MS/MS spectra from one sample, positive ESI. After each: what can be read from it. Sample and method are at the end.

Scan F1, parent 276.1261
60.0804/210
83.0599/145
85.0278/5630 C4H5O2+
115.0206/1995 C5H7OS+
133.0312/135
144.1013/372 C7H14NO2+
147.0469/199
217.0521/3025 C9H13O4S+ (loss of C3H9N)
276.1256/10000 C12H22NO4S+ precursor
Annotation: Best ion formula, uncertain: C12H22NO4S+. Eluted at 122 s.

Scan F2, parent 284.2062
89.0592/4170 C4H9O2+
107.0698/369
133.0854/6668 C6H13O3+
151.0961/1012 C6H15O4+
177.1116/1437
195.1223/696 C8H19O5+ (loss of C4H11NO)
220.0953/207
238.1061/242
239.1483/10000 C10H23O6+ (loss of C2H7N)
240.0844/215
240.1498/519
248.0908/320
266.0642/623
266.1001/908
266.1360/310
266.1741/859
Annotation: [M+NH4]+ of C12H26O6; best candidate, uncertain: 3,6,9,12,15-Pentaoxaheptadecan-1-ol, CCOCCOCCOCCOCCOCCO. Eluted at 129 s.
Possible structures for C12H26O6 [M+NH4]+ (probability): 3,6,9,12,15-Pentaoxaheptadecan-1-ol, CCOCCOCCOCCOCCOCCO 53%; none of these 47%

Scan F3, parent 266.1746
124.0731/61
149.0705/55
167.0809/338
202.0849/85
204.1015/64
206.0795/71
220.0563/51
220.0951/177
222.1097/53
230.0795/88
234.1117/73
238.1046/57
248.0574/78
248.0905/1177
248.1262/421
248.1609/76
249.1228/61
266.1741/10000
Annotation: Best ion formula, uncertain: C15H24NO3+. A better scan would help confirm this. Eluted at 126 s.

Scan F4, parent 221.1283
175.0746/73 C11H11O2+ (loss of CH6N2)
175.0860/89 C10H11N2O+ (loss of C2H6O)
175.1222/236 C11H15N2+ (loss of CH2O2)
177.1022/54
193.0601/62
193.0976/120
193.1330/211 C11H17N2O+ (loss of CO)
203.0446/134
203.0826/78
203.1172/1709 C12H15N2O+ (loss of H2O)
211.0539/53
215.0490/57
221.1275/10000 C12H17N2O2+ precursor
Annotation: Ion C12H17N2O2+, likely [M+H]+ of C12H16N2O2; structure open. Eluted at 124 s.
Possible structures for C12H16N2O2 [M+H]+ (probability): Collacyclumine C, CC1=C2NC(C)(C)C(=O)C2=NC(C)(C)C1=O 6%; 4-(5,6,7,8-tetrahydro-1,8-naphthyridin-2-yl)butanoic acid, O=C(O)CCCc1ccc2c(n1)NCCC2 4%; none of these 90%

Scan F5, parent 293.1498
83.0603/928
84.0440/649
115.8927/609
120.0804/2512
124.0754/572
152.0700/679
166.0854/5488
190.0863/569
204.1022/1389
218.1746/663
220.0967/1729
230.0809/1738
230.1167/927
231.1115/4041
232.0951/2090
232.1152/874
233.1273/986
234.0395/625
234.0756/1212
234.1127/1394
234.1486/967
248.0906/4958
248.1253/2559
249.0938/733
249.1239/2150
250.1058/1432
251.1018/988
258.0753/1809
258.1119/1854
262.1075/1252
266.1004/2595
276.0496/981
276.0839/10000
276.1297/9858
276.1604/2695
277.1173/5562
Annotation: Best ion formula, uncertain: C15H21N2O4+. A better scan would help confirm this. Eluted at 123 s.

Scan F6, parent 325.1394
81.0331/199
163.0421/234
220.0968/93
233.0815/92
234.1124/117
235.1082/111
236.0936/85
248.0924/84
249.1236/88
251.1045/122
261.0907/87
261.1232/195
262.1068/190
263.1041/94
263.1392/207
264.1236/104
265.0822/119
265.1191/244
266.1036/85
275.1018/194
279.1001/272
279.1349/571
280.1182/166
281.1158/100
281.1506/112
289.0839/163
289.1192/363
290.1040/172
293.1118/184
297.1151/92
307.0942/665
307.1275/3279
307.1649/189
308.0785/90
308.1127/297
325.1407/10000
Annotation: Formula candidates: C15H21N2O6+, score 0.86. If right, neutral C15H20N2O6, [M+H]+. Under C15H21N2O6+: fragments: 307.1275 C15H19N2O5+, 293.1118 C14H17N2O5+, 275.1018 C14H15N2O4+, 262.1068 C14H16NO4+, 81.0331 C5H5O+. Precursor loses H2O to 307.1275. Eluted at 118 s.

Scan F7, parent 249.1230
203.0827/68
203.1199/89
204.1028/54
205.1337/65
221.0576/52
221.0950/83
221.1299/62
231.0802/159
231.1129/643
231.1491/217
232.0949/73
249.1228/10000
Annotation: Ion C13H17N2O3+, likely [M+H]+ of C13H16N2O3; structure open. Eluted at 119 s.

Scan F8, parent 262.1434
216.0654/68
216.1009/454 C13H14NO2+ (loss of C2H6O)
220.0966/55 C12H14NO3+ (loss of C3H6)
234.0393/125
234.0750/77
234.1110/407 C13H16NO3+ (loss of C2H4)
244.0594/80
244.0947/244
244.1301/113
245.0914/59
262.1427/10000 C15H20NO3+ precursor
Annotation: Best ion formula, uncertain: C15H20NO3+. Another ion of the same compound would help confirm this. Eluted at 121 s.

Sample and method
Source given for the study: environmental samples
MS platform: LTQ Orbitrap Elite
Extract: PPL solid-phase extraction
Setting: pier ocean water
Latitude and longitude as deposited: 32.87 N, 117.26 W
Material: seawater or river water
Method: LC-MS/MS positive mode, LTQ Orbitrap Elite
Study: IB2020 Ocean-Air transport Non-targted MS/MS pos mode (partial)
